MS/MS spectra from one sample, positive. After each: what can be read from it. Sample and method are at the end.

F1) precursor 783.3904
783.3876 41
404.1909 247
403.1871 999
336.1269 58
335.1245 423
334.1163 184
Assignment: Tentative composition C48H56NaO8+. (p = 0.86). Eluted at 558 s.

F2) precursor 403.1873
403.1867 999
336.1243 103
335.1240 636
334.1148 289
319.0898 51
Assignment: Tentative composition C24H28NaO4+. A better scan would help confirm this. Eluted at 561 s.

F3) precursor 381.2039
379.2424 39
340.1061 39
339.1935 42 C22H27O3+ (loss of C2H2O)
328.9162 62
314.1456 90
313.1407 999 C19H21O4+ (loss of C5H8)
308.8970 43
302.9281 39
297.1128 54
284.8144 41
284.2191 37
278.9703 61
273.1589 49
272.0917 59
271.0976 140
260.0820 42
257.0770 305 C15H13O4+
239.0669 82 C15H11O3+
229.0802 65
215.0382 49
187.0392 82 C11H7O3+
165.0691 37
Assignment: Ion C24H29O4+, likely [M+H]+ of C24H28O4; structure open. A better scan would help confirm this. (p = 0.81). Eluted at 565 s.
Structure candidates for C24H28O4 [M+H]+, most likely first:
  Ponfolin, C=CC(C)(C)Oc1c2c(c(C(C)(C)C=C)c3oc(=O)ccc13)OC(C)(C)C=C2, p=0.39
  Clausarin, C=CC(C)(C)c1cc2c(O)c3c(c(C(C)(C)C=C)c2oc1=O)OC(C)(C)C=C3, p=0.05
  something else, p=0.56

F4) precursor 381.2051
381.2040 141 precursor
315.1442 31
314.1425 148
313.1418 999 C19H21O4+ (loss of C5H8)
258.0888 43
257.0781 340 C15H13O4+
215.0307 94 C12H7O4+
Assignment: Ion C24H29O4+, likely [M+H]+ of C24H28O4; structure open. (p = 0.84). Eluted at 567 s.
Structure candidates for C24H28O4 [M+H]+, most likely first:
  Ponfolin, C=CC(C)(C)Oc1c2c(c(C(C)(C)C=C)c3oc(=O)ccc13)OC(C)(C)C=C2, p=0.48
  Clausarin, C=CC(C)(C)c1cc2c(O)c3c(c(C(C)(C)C=C)c2oc1=O)OC(C)(C)C=C3, p=0.06
  something else, p=0.46

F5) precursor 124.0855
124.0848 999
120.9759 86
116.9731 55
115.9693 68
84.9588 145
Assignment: Likely inorganic or metal-containing ion. A better scan would help confirm this. (p = 0.74). Eluted at 567 s.

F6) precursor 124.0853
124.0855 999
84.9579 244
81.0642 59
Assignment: Likely inorganic or metal-containing ion. A better scan would help confirm this. (p = 0.76). Eluted at 569 s.

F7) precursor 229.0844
229.0849 999 precursor
226.8560 13
222.9294 12
214.0549 24
213.0513 33 C13H9O3+ (loss of CH4)
202.0546 19
201.0531 15 C12H9O3+ (loss of C2H4)
187.0739 45 C12H11O2+ (loss of C2H2O)
187.0368 59 C11H7O3+ (loss of C3H6)
187.0159 15
186.0634 17
185.0557 11
175.0368 152 C10H7O3+ (loss of C4H6)
167.0811 21
159.0508 13
158.0706 23
152.0559 11
147.0435 28 C9H7O2+ (loss of C5H6O)
141.0617 11
131.0467 11 C9H7O+ (loss of C5H6O2)
128.0617 21
119.9741 18
Assignment: Ion C14H13O3+, likely [M+H]+ of C14H12O3; structure open. A better scan would help confirm this. (p = 0.91). Eluted at 577 s.
Structure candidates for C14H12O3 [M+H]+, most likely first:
  Seselin, CC1(C)C=Cc2c(ccc3ccc(=O)oc23)O1, p=0.17
  Xanthyletin, CC1(C)C=Cc2cc3ccc(=O)oc3cc2O1, p=0.10
  something else, p=0.73

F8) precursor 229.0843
229.0851 999 precursor
223.1432 12
214.0633 55
213.0521 84 C13H9O3+ (loss of CH4)
204.9646 19
202.0531 13
201.0929 25
200.9367 19
187.0363 98 C11H7O3+ (loss of C3H6)
183.0813 27
175.0385 148 C10H7O3+ (loss of C4H6)
174.0623 16
173.0965 12
173.0573 21 C11H9O2+ (loss of C3H4O)
163.0295 18
159.0407 81
157.0635 26 C11H9O+ (loss of C3H4O2)
147.0518 18
145.1031 15
145.0632 21 C10H9O+ (loss of C4H4O2)
125.0254 12
103.0579 16
Assignment: Tentative composition C14H13O3+. (p = 0.86). Eluted at 578 s.
Structure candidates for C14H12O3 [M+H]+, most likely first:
  Seselin, CC1(C)C=Cc2c(ccc3ccc(=O)oc23)O1, p=0.11
  2,2-dimethylpyrano[2,3-b]chromen-5-one, CC1(C)C=Cc2c(oc3ccccc3c2=O)O1, p=0.04
  something else, p=0.85

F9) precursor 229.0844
229.0839 999 precursor
216.0652 18
214.0657 10
213.0560 44
211.0733 31 C14H11O2+ (loss of H2O)
199.0642 14
196.1280 11
187.0719 17
187.0385 72 C11H7O3+ (loss of C3H6)
186.9153 11
175.0377 164 C10H7O3+ (loss of C4H6)
173.0543 14
163.9371 20
163.0346 12
159.0406 50
155.0817 19
147.0414 26 C9H7O2+ (loss of C5H6O)
145.1015 15
145.0570 10
131.0493 29 C9H7O+ (loss of C5H6O2)
115.0551 16
105.9315 14
Assignment: Ion C14H13O3+, likely [M+H]+ of C14H12O3; structure open. Likely class: Coumarins and derivatives. A better scan would help confirm this. (p = 0.80). Eluted at 580 s.
Structure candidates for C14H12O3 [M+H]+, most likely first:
  Seselin, CC1(C)C=Cc2c(ccc3ccc(=O)oc23)O1, p=0.08
  angenomalin, C=C(C)C1Cc2c(ccc3ccc(=O)oc23)O1, p=0.07
  something else, p=0.85

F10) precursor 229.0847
229.0835 999 precursor
214.0595 20
213.0539 68 C13H9O3+ (loss of CH4)
206.0612 15
201.0894 18 C13H13O2+ (loss of CO)
201.0486 15
200.9437 15
188.0378 18
187.0375 40 C11H7O3+ (loss of C3H6)
183.0786 13 C13H11O+ (loss of CH2O2)
178.7881 14
176.0344 16
175.0359 124 C10H7O3+ (loss of C4H6)
173.0609 13
171.0813 19
159.0443 28
159.0161 21
155.0830 37 C12H11+ (loss of C2H2O3)
147.0431 18 C9H7O2+ (loss of C5H6O)
144.0570 15
131.0488 21 C9H7O+ (loss of C5H6O2)
105.0745 17
Assignment: Tentative composition C14H13O3+. (p = 0.86). Eluted at 581 s.
Structure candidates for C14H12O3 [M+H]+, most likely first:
  angenomalin, C=C(C)C1Cc2c(ccc3ccc(=O)oc23)O1, p=0.14
  2-prop-1-en-2-yl-2,3-dihydrofuro[2,3-g]chromen-6-one, C=C(C)C1Cc2cc3oc(=O)ccc3cc2O1, p=0.08
  something else, p=0.78

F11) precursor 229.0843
229.0856 999 precursor
214.0594 79
213.0545 56 C13H9O3+ (loss of CH4)
213.0302 14
211.0741 36 C14H11O2+ (loss of H2O)
205.7837 16
205.0606 15
204.9632 13
201.0580 21
187.0730 21 C12H11O2+ (loss of C2H2O)
187.0347 70
185.0651 13
183.0764 18
175.0391 193 C10H7O3+ (loss of C4H6)
173.0599 25 C11H9O2+ (loss of C3H4O)
173.0170 12
170.0726 19
160.0401 21
159.0393 35
147.0276 12
131.0460 29
128.9513 12
Assignment: Ion C14H13O3+, likely [M+H]+ of C14H12O3; structure open. A better scan would help confirm this. (p = 0.80). Eluted at 582 s.
Structure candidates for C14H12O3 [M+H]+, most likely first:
  Seselin, CC1(C)C=Cc2c(ccc3ccc(=O)oc23)O1, p=0.08
  angenomalin, C=C(C)C1Cc2c(ccc3ccc(=O)oc23)O1, p=0.07
  something else, p=0.85

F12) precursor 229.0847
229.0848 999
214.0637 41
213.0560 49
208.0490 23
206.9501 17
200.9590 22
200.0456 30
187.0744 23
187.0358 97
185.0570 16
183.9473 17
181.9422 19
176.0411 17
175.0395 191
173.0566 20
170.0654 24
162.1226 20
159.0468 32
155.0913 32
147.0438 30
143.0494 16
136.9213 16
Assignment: Ion formula C14H13O3+; adduct and structure open. Eluted at 584 s.

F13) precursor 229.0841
229.0846 999 precursor
214.1224 15
214.0638 30
213.0518 39 C13H9O3+ (loss of CH4)
212.0748 18
211.0748 30 C14H11O2+ (loss of H2O)
205.1147 13
201.0508 27
189.0512 15
187.0379 80 C11H7O3+ (loss of C3H6)
185.0437 33
184.0468 15
181.9563 17
176.0407 36
175.0366 230 C10H7O3+ (loss of C4H6)
170.0683 17
159.0446 83
157.0558 19
147.0427 34 C9H7O2+ (loss of C5H6O)
131.0472 41 C9H7O+ (loss of C5H6O2)
98.9720 13
85.0658 13
Assignment: Ion formula C14H13O3+; adduct and structure open. A better scan would help confirm this. (p = 0.97). Eluted at 585 s.
Structure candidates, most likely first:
  2-prop-1-en-2-yl-2,3-dihydrofuro[2,3-g]chromen-6-one, C=C(C)C1Cc2cc3oc(=O)ccc3cc2O1 as [M+H]+, p=0.10
  Marmesin, CC(C)(O)C1Cc2cc3ccc(=O)oc3cc2O1 as [M+H-H2O]+, p=0.06
  something else, p=0.84

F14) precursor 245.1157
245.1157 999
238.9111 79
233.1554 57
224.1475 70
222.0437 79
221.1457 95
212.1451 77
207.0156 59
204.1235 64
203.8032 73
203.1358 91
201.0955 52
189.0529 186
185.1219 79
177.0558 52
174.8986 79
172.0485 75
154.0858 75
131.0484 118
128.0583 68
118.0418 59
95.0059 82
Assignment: Tentative composition C15H17O3+. A better scan would help confirm this. Eluted at 585 s.

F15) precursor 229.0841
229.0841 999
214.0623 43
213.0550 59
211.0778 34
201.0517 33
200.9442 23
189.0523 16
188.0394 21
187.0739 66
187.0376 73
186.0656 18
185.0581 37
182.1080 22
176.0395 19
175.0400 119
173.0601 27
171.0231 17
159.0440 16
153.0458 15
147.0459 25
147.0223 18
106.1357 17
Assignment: Ion formula C14H13O3+; adduct and structure open. A better scan would help confirm this. Eluted at 586 s.

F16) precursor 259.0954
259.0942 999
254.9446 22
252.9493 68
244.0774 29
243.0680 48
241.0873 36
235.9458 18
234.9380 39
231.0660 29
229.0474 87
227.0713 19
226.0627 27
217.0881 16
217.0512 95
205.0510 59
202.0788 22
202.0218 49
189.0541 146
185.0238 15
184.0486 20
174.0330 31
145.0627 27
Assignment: Ion C15H15O4+, likely [M+H]+ of C15H14O4; structure open. Eluted at 586 s.

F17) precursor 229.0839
229.0836 999 precursor
214.0523 38
213.0511 18 C13H9O3+ (loss of CH4)
206.9184 16
202.0961 13
200.9510 14
200.0394 15
187.0745 25 C12H11O2+ (loss of C2H2O)
187.0383 118 C11H7O3+ (loss of C3H6)
183.0790 14 C13H11O+ (loss of CH2O2)
176.0377 39
175.0383 153 C10H7O3+ (loss of C4H6)
173.0601 49
166.9049 14
160.0565 14
159.0415 56 C10H7O2+ (loss of C4H6O)
155.0840 13 C12H11+ (loss of C2H2O3)
147.0444 13
142.0774 16
131.0793 13
131.0481 21 C9H7O+ (loss of C5H6O2)
128.9498 14
Assignment: Tentative composition C14H13O3+. (p = 0.68). Eluted at 587 s.

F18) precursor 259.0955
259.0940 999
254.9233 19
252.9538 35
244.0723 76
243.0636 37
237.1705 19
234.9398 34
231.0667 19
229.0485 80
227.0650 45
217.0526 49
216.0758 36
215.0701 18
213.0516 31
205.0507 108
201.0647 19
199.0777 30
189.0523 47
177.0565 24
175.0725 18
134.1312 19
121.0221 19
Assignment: Ion C15H15O4+, likely [M+H]+ of C15H14O4; structure open. Eluted at 587 s.

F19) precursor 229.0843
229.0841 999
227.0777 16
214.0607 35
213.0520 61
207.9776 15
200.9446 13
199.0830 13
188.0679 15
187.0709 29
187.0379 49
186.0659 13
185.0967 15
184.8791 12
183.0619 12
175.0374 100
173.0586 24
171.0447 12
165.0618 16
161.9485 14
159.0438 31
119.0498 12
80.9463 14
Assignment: Ion formula C14H13O3+; adduct and structure open. A better scan would help confirm this. Eluted at 588 s.

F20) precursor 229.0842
229.0842 999 precursor
214.0599 18
213.0538 57 C13H9O3+ (loss of CH4)
211.0755 47 C14H11O2+ (loss of H2O)
208.0641 12
206.9766 15
204.9591 18
201.0501 25
188.0384 27
187.0392 67 C11H7O3+ (loss of C3H6)
186.0687 14
185.0518 12
178.1173 13
175.0361 137 C10H7O3+ (loss of C4H6)
173.0562 14
173.0386 15
169.0621 23 C12H9O+ (loss of C2H4O2)
159.0411 62
145.0518 11
131.0452 24
129.0607 14
128.9807 12
Assignment: Tentative composition C14H13O3+. (p = 0.68). Eluted at 589 s.
Structure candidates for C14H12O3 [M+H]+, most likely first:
  Seselin, CC1(C)C=Cc2c(ccc3ccc(=O)oc23)O1, p=0.25
  2,2-dimethylpyrano[3,2-h]chromen-9-one, CC1(C)C=Cc2ccc3ccc(=O)oc3c2O1, p=0.08
  2,2-dimethylpyrano[2,3-b]chromen-5-one, CC1(C)C=Cc2c(oc3ccccc3c2=O)O1, p=0.04
  something else, p=0.63

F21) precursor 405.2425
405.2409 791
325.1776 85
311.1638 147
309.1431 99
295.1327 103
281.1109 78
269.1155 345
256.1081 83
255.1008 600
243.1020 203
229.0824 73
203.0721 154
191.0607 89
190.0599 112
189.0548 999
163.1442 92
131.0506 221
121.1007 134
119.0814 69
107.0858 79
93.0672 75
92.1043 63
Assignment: By mass alone: 121.1007 C9H13+, 107.0858 C8H11+. Candidate ion formulas, none certain: C19H37N2O5S+, score 0.20. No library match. Eluted at 589 s.

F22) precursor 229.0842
229.0842 999 precursor
227.0658 14
214.0601 78
213.0521 34 C13H9O3+ (loss of CH4)
212.0378 15
201.0920 34
201.0551 46
197.0550 13
187.0409 108
186.9547 18
186.0670 27
185.0458 17
176.0399 21
175.0387 194 C10H7O3+ (loss of C4H6)
173.0550 15
159.0427 33 C10H7O2+ (loss of C4H6O)
152.8398 14
147.0422 18 C9H7O2+ (loss of C5H6O)
146.0734 18
141.0699 16 C11H9+ (loss of C3H4O3)
131.0477 13 C9H7O+ (loss of C5H6O2)
114.9699 14
Assignment: Ion C14H13O3+, likely [M+H]+ of C14H12O3; structure open. A better scan would help confirm this. (p = 0.80). Eluted at 590 s.
Structure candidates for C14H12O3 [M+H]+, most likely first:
  Seselin, CC1(C)C=Cc2c(ccc3ccc(=O)oc23)O1, p=0.08
  angenomalin, C=C(C)C1Cc2c(ccc3ccc(=O)oc23)O1, p=0.07
  something else, p=0.85

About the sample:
Organism or sample type: Citrus sinensis
Instrument: maXis 4G
Preparation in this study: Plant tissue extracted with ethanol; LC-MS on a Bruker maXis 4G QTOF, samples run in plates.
Sample metadata: hlb disease rating: 3; strain: Parson Brown; material: Budwood; genotype: rootstock: Sour Orange; health: Sick
Title: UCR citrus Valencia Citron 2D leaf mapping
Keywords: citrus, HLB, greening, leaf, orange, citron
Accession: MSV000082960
